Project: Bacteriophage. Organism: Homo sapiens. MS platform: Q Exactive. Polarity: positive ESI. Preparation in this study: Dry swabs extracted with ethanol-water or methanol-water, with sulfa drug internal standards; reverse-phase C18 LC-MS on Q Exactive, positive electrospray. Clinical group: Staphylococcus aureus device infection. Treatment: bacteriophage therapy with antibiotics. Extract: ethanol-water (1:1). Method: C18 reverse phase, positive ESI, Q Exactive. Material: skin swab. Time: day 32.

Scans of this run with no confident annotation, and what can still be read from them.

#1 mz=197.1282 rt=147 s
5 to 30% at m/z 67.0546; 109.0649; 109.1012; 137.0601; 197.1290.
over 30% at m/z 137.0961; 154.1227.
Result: Likely formula C10H16N2O2 ([M+H]+, ion C10H17N2O2+). Estimated probability 0.84.
Assigned peaks: m/z 67.0546 C5H7+ | m/z 109.0649 C7H9O+ loss of C3H8N2O | m/z 109.1012 C8H13+ loss of C2H4N2O2 | m/z 137.0601 C8H9O2+ loss of C2H8N2 | m/z 137.0961 C9H13O+ loss of CH4N2O | m/z 154.1227 C9H16NO+ loss of HNCO | m/z 197.1290 C10H17N2O2+ precursor

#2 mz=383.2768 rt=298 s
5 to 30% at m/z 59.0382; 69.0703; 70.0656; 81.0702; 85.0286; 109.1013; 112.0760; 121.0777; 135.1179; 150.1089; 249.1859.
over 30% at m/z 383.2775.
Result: Small ions: 112.0760 C6H10NO+, 109.1013 C8H13+, 85.0286 C4H5O2+, 81.0702 C6H9+, 69.0703 C5H9+.

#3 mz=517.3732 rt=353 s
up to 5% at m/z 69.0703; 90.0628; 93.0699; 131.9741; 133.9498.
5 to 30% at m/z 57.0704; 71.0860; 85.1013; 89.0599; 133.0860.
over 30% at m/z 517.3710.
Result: Ion formula probably C28H53O8+. Estimated probability 0.71.
Chance of each structure: CCCCCCCCCCCC(=O)OCCOCCOCCOCCOCCOCCOCCOCCO as [M+H-2H2O]+ (0.11) | C=C(C)C(=O)OCCCCCCCCCCCCCCCC(=O)OCCOCCOCCOCCO as [M+H]+ (0.03) | none of these (0.86)
Assigned peaks: m/z 57.0704 C4H9+ | m/z 69.0703 C5H9+ | m/z 71.0860 C5H11+ | m/z 85.1013 C6H13+ | m/z 93.0699 C7H9+ | m/z 517.3710 C28H53O8+ precursor
